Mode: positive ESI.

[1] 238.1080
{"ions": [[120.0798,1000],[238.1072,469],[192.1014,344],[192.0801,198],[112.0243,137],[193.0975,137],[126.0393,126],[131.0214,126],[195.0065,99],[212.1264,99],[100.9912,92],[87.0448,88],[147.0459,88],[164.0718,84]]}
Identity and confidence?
Ion C12H16NO4+, likely [M+H]+ of C12H15NO4; structure open. Estimated probability 0.83. Elutes at 251 s.
Peak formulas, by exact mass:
87.0448 = C4H7O2+
120.0798 = C8H10N+
164.0718 = C9H10NO2+ (C3H6O2 lost)
192.1014 = C11H14NO2+ (CH2O2 lost)
238.1072 = C12H16NO4+ (precursor)
Structure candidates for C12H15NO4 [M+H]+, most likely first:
N-lactoyl-phenylalanine, CC(O)C(=O)NC(Cc1ccccc1)C(=O)O: 0.16
2-[(2-methoxyacetyl)amino]-3-phenylpropanoic acid, COCC(=O)NC(Cc1ccccc1)C(=O)O: 0.03
3-hydroxypropionyl phenylalanine, O=C(CCO)NC(Cc1ccccc1)C(=O)O: 0.03
none of these: 0.78

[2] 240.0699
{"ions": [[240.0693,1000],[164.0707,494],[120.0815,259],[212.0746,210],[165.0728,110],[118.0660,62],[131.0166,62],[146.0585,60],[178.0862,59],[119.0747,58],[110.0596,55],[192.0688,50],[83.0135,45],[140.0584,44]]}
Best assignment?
Ion formula probably C11H14NO3S+. Estimated probability 0.58. Elutes at 252 s.
Peak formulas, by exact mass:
83.0135 = C4H3O2+
110.0596 = C6H8NO+
118.0660 = C8H8N+
120.0815 = C8H10N+
131.0166 = C5H7O2S+
164.0707 = C9H10NO2+ (C2H4OS lost)
178.0862 = C10H12NO2+ (CH2OS lost)
212.0746 = C10H14NO2S+ (CO lost)
240.0693 = C11H14NO3S+ (precursor)
Structure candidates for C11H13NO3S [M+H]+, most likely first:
CSCCC1C(=O)OCc2ccc(C=O)n21: 0.10
none of these: 0.90

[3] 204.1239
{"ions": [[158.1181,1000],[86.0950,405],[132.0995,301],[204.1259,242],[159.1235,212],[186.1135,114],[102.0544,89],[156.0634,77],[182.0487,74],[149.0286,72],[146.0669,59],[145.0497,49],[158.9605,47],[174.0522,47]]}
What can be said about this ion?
Ion formula C9H18NO4+; adduct and structure open. Likely class: Carboxylic acids and derivatives. A better scan would help confirm this. Estimated probability 0.98. Elutes at 235 s.
Peak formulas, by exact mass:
102.0544 = C4H8NO2+
145.0497 = C6H9O4+ (C3H9N lost)
158.1181 = C8H16NO2+ (CH2O2 lost)
186.1135 = C9H16NO3+ (H2O lost)
204.1259 = C9H18NO4+ (precursor)

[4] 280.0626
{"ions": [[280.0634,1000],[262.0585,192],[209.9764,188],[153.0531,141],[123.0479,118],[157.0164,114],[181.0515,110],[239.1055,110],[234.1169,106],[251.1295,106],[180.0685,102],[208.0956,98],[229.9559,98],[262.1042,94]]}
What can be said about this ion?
Ion formula probably C11H15NNaO4S+. Another ion of the same compound would help confirm this. Elutes at 252 s.

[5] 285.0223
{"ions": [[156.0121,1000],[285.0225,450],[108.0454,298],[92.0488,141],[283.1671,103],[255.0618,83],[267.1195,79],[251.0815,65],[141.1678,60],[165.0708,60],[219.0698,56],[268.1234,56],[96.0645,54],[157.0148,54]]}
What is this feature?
[M+H]+ of C10H9ClN4O2S; best candidate, uncertain: Sulfachloropyridazine, Nc1ccc(S(=O)(=O)Nc2ccc(Cl)nn2)cc1. Likely class: Benzene and substituted derivatives. Estimated probability 0.58. Elutes at 243 s.
Peak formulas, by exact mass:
92.0488 = C6H6N+
108.0454 = C6H6NO+
156.0121 = C6H6NO2S+
285.0225 = C10H10ClN4O2S+ (precursor)
Structure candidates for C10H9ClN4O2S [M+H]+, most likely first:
Sulfachloropyridazine, Nc1ccc(S(=O)(=O)Nc2ccc(Cl)nn2)cc1: 0.58
Sulfaclozine, Nc1ccc(S(=O)(=O)Nc2cncc(Cl)n2)cc1: 0.33
sulfachlorpyrazine, Nc1ccc(S(=O)(=O)Nc2cnc(Cl)cn2)cc1: 0.04
none of these: 0.05

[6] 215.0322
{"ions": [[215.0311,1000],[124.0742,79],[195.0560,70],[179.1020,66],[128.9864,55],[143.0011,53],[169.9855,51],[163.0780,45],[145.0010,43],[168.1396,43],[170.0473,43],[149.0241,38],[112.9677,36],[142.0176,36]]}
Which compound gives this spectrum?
Ion formula probably C10H8NaO4+. Another ion of the same compound would help confirm this. Elutes at 217 s.

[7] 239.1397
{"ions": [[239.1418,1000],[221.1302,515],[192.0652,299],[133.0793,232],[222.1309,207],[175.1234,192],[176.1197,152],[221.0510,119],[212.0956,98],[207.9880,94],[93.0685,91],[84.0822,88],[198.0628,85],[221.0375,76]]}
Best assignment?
Ion formula probably C12H19N2O3+. The call may need more than this one scan. Elutes at 214 s.

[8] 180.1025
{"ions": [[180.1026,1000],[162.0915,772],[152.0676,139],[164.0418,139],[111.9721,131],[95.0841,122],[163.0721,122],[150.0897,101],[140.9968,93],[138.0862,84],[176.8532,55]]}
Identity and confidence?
Ion C10H14NO2+, likely [M+H]+ of C10H13NO2; structure open. Elutes at 238 s.

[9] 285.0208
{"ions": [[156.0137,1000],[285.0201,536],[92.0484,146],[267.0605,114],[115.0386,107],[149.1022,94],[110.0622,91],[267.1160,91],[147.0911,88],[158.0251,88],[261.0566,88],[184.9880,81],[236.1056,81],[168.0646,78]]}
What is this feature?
Ion formula C10H10ClN4O2S+; adduct and structure open. Much of the strong signal is not assigned to this ion. Elutes at 244 s.

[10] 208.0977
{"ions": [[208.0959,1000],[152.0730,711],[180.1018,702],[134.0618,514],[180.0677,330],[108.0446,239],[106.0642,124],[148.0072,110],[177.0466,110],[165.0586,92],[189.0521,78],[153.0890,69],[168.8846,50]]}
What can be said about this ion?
Ion formula probably C11H14NO3+. Another ion of the same compound would help confirm this. Elutes at 253 s.

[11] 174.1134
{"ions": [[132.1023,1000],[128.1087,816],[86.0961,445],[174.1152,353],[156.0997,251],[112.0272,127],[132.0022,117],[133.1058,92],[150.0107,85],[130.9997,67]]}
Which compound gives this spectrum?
Ion formula probably C8H16NO3+. A better scan would help confirm this. Estimated probability 0.72. Elutes at 221 s.
Peak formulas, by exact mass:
86.0961 = C5H12N+ (C3H4O3 lost)
132.1023 = C6H14NO2+ (C2H2O lost)
Structure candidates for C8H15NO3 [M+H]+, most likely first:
N-acetyl-l-leucine, CC(=O)NC(CC(C)C)C(=O)O: 0.37
none of these: 0.63

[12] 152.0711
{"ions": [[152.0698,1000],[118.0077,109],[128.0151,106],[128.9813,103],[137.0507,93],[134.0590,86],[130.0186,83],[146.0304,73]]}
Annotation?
Ion formula C8H10NO2+; adduct and structure open. Elutes at 225 s.

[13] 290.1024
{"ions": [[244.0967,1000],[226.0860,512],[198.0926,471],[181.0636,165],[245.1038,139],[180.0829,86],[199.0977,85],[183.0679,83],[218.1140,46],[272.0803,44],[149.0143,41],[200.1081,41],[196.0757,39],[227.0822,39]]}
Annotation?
Ion C15H16NO5+, likely [M+H]+ of C15H15NO5; structure open. Estimated probability 0.84. Elutes at 232 s.
Peak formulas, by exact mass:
198.0926 = C13H12NO+ (C2H4O4 lost)
200.1081 = C13H14NO+ (C2H2O4 lost)
226.0860 = C14H12NO2+ (CH2O2 + H2O lost)
244.0967 = C14H14NO3+ (CH2O2 lost)

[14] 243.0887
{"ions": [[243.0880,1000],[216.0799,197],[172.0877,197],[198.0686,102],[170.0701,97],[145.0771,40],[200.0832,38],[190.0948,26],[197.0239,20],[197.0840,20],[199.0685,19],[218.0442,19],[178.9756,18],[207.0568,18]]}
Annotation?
[M+H]+ of C12H10N4O2, probably lumichrome, Cc1cc2nc3[nH]c(=O)[nH]c(=O)c3nc2cc1C. Elutes at 265 s.

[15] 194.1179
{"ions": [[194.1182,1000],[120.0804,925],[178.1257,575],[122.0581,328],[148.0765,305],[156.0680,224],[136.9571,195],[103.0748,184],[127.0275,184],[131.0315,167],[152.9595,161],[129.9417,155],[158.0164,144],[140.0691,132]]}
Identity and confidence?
Ion C11H16NO2+, likely [M+H]+ of C11H15NO2; structure open. Elutes at 226 s.

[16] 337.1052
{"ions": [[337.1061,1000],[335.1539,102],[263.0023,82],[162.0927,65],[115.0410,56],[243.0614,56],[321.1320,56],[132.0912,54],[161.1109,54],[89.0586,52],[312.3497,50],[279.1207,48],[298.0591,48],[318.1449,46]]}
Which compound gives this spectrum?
Ion formula probably C18H18NaO5+. A better scan would help confirm this. Elutes at 249 s.

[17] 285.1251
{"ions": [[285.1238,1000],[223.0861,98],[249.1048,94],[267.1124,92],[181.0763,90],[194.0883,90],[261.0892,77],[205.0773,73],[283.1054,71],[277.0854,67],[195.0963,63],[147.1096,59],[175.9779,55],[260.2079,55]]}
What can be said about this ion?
Ion formula probably C16H17N2O3+. Elutes at 215 s.

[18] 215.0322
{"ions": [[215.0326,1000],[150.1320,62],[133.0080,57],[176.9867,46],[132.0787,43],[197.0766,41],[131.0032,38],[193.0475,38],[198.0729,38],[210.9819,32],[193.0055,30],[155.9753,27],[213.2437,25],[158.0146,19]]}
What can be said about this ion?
Ion formula probably C10H8NaO4+. Another ion of the same compound would help confirm this. Elutes at 218 s.

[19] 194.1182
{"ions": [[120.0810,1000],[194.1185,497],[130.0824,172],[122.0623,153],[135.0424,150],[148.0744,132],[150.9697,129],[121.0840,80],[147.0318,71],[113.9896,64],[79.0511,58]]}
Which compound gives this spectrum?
Ion C11H16NO2+, likely [M+H]+ of C11H15NO2; structure open. A better scan would help confirm this. Estimated probability 0.85. Elutes at 224 s.
Peak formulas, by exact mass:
120.0810 = C8H10N+ (C3H6O2 lost)
194.1185 = C11H16NO2+ (precursor)
Structure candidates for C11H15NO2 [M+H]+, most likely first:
Ethyl L-phenylalanate, CCOC(=O)C(N)Cc1ccccc1: 0.25
none of these: 0.75

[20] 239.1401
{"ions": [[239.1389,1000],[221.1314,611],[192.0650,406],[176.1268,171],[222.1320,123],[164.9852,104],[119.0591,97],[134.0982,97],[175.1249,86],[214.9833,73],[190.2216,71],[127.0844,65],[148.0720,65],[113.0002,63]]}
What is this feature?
Ion formula probably C12H19N2O3+. The call may need more than this one scan. Elutes at 213 s.

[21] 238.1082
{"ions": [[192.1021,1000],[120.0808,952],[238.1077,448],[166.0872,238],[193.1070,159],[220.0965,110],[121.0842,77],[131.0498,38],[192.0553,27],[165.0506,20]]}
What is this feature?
[M+H]+ of C12H15NO4; best candidate, uncertain: N-lactoyl-phenylalanine, CC(O)C(=O)NC(Cc1ccccc1)C(=O)O. Likely class: Carboxylic acids and derivatives. Estimated probability 0.55. Elutes at 248 s.
Peak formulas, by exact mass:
120.0808 = C8H10N+
166.0872 = C9H12NO2+ (C3H4O2 lost)
192.1021 = C11H14NO2+ (CH2O2 lost)
220.0965 = C12H14NO3+ (H2O lost)
238.1077 = C12H16NO4+ (precursor)
Structure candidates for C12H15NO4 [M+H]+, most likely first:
N-lactoyl-phenylalanine, CC(O)C(=O)NC(Cc1ccccc1)C(=O)O: 0.55
3-hydroxypropionyl phenylalanine, O=C(CCO)NC(Cc1ccccc1)C(=O)O: 0.07
none of these: 0.38

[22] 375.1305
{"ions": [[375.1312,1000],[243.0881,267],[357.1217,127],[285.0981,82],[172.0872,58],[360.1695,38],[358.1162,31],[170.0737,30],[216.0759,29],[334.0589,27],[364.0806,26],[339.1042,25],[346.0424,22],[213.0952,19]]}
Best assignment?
Ion C17H19N4O6+, likely [M+H]+ of C17H18N4O6; structure open. Likely class: Pteridines and derivatives. Estimated probability 0.83. Elutes at 233 s.
Peak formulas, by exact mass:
172.0872 = C10H10N3+
216.0759 = C11H10N3O2+
243.0881 = C12H11N4O2+
285.0981 = C14H13N4O3+ (C3H6O3 lost)
357.1217 = C17H17N4O5+ (H2O lost)
375.1312 = C17H19N4O6+ (precursor)
Structure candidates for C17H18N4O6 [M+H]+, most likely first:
Vitamin B2 aldehyde, Cc1cc2nc3c(=O)[nH]c(=O)nc-3n(CC(O)C(O)C(O)C=O)c2cc1C: 0.14
1-(a-ribofuranosyl)-lumichrome, Cc1cc2nc3c(=O)[nH]c(=O)n(C4OC(CO)C(O)C4O)c3nc2cc1C: 0.11
Cc1cc2nc3c(=O)[nH]c(=O)nc-3n(CC(O)C(O)C(=O)CO)c2cc1C: 0.08
Cc1cc2nc3c(=O)[nH]c(=O)nc-3n(C3OC(CO)C(O)C3O)c2cc1C: 0.04
Cc1cc2nc3c(=O)[nH]c(=O)nc-3n(CC3OC(O)C(O)C3O)c2cc1C: 0.03
none of these: 0.60

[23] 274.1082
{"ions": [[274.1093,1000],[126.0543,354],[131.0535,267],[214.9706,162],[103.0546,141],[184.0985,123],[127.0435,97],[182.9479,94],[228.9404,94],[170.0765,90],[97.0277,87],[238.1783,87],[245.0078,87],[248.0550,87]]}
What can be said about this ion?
Ion C15H16NO4+, likely [M+H]+ of C15H15NO4; structure open. Elutes at 211 s.

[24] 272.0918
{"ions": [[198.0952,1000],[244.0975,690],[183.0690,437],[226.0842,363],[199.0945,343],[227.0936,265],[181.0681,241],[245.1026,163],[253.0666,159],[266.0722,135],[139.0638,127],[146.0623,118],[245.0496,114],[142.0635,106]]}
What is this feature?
Ion C15H14NO4+, likely [M+H]+ of C15H13NO4; structure open. Much of the strong signal is not assigned to this ion. Elutes at 233 s.

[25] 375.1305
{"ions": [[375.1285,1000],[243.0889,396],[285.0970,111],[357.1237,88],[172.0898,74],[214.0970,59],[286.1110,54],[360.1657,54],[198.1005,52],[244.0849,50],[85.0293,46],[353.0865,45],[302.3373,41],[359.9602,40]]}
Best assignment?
Ion C17H19N4O6+, likely [M+H]+ of C17H18N4O6; structure open. Estimated probability 0.79. Elutes at 232 s.
Peak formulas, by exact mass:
85.0293 = C4H5O2+
214.0970 = C12H12N3O+
243.0889 = C12H11N4O2+
285.0970 = C14H13N4O3+ (C3H6O3 lost)
375.1285 = C17H19N4O6+ (precursor)
Structure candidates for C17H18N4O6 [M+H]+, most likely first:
Vitamin B2 aldehyde, Cc1cc2nc3c(=O)[nH]c(=O)nc-3n(CC(O)C(O)C(O)C=O)c2cc1C: 0.15
1-(a-ribofuranosyl)-lumichrome, Cc1cc2nc3c(=O)[nH]c(=O)n(C4OC(CO)C(O)C4O)c3nc2cc1C: 0.07
Cc1cc2nc3c(=O)[nH]c(=O)nc-3n(CC(O)C(O)C(=O)CO)c2cc1C: 0.06
Cc1cc2nc3c(=O)n(C4OC(CO)C(O)C4O)c(=O)nc-3[nH]c2cc1C (in silico): 0.03
none of these: 0.69

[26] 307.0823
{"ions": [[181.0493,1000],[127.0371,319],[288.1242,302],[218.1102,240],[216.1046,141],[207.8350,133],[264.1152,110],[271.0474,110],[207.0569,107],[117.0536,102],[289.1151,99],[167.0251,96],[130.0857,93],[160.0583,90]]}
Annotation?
Ion formula probably C15H15O7+. Elutes at 256 s.

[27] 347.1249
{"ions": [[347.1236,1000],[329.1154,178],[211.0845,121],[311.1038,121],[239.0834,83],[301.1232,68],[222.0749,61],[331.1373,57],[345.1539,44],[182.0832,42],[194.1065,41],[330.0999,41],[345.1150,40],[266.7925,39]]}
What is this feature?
Ion C17H19N2O6+, likely [M+H]+ of C17H18N2O6; structure open. Estimated probability 0.85. Elutes at 211 s.
Peak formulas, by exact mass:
222.0749 = C11H12NO4+
239.0834 = C14H11N2O2+
311.1038 = C17H15N2O4+ (2 H2O lost)
329.1154 = C17H17N2O5+ (H2O lost)
330.0999 = C17H16NO6+ (NH3 lost)
347.1236 = C17H19N2O6+ (precursor)
Structure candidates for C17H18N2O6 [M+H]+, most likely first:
Nifedipine, COC(=O)C1=C(C)NC(C)=C(C(=O)OC)C1c1ccccc1[N+](=O)[O-]: 0.22
none of these: 0.78

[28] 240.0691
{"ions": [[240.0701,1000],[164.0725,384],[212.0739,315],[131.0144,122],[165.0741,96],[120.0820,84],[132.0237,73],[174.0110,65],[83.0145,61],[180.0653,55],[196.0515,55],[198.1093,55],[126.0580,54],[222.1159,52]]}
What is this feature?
Ion formula probably C11H14NO3S+. Another ion of the same compound would help confirm this. Elutes at 254 s.

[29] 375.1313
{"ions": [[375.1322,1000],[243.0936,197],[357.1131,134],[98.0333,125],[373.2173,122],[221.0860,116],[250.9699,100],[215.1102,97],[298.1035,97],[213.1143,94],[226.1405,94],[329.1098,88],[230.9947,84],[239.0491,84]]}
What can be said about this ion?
Ion formula probably C17H19N4O6+. A better scan would help confirm this. Elutes at 235 s.

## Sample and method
Source: Mus musculus
Mass spectrometer: Bruker impact HD (Q-TOF)
Preparation in this study: Untargeted LC-MS/MS on a Bruker impact HD Q-TOF of extracts from maternal and fetal tissues, serum, urine, feces and cecal content.
Material: maternal liver
Time: embryonic day 17.5
Data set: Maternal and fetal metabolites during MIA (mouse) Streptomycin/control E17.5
